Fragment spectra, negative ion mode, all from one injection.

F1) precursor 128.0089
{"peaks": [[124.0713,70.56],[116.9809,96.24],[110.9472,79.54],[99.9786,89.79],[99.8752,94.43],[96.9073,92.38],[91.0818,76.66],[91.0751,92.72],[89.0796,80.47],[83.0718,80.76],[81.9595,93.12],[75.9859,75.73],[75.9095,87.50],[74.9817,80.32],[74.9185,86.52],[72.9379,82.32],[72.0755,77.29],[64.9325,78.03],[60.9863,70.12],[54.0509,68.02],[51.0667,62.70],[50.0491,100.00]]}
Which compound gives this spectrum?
Reads as inorganic or metal-containing ion. RT = 494 s Collision energy 60.

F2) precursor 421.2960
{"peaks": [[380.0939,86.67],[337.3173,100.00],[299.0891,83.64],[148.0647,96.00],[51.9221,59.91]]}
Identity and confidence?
Ion formula probably C25H41O5-. Much of the strong signal is not assigned to this ion. RT = 522 s Collision energy 60.

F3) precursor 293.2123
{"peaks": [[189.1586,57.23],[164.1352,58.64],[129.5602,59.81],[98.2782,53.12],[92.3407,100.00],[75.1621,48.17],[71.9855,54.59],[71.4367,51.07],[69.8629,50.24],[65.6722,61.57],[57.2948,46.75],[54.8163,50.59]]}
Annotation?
Ion formula probably C18H29O3-. A better scan would help confirm this. Much of the strong signal is not assigned to this ion. RT = 485 s Collision energy 60.

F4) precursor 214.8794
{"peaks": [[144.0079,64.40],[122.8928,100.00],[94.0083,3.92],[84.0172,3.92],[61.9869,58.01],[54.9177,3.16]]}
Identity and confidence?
Reads as inorganic or metal-containing ion. A better scan would help confirm this. RT = 496 s Collision energy 60.

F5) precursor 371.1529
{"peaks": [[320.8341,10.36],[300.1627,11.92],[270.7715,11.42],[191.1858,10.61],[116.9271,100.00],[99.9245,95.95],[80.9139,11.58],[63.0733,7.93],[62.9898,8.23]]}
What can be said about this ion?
Ion formula probably C19H20FN4O3-. Much of the strong signal is not assigned to this ion. RT = 558 s Collision energy 60.

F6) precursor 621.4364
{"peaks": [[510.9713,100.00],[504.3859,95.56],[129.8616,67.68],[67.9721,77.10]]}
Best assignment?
Ion formula probably C36H61O8-. A better scan would help confirm this. Much of the strong signal is not assigned to this ion. RT = 498 s Collision energy 60.

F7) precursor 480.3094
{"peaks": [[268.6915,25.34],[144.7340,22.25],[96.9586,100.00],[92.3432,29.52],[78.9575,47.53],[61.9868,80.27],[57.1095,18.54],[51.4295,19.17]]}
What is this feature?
Ion formula probably C23H47NO7P-. A better scan would help confirm this. Much of the strong signal is not assigned to this ion. RT = 537 s Collision energy 60.

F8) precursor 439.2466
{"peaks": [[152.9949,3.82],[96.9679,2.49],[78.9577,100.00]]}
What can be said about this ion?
Ion formula probably C20H40O8P-. A better scan would help confirm this. RT = 550 s Collision energy 60.

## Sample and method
Instrument: Thermo Q Exactive Orbitrap
Sample: run type: pooled QC; duration: 2 weeks; material: Feces; chromatography: Reversed phase; ACQUITY UPLC HSS T3 (100 x 2.1mm, 1.8um)
Dataset: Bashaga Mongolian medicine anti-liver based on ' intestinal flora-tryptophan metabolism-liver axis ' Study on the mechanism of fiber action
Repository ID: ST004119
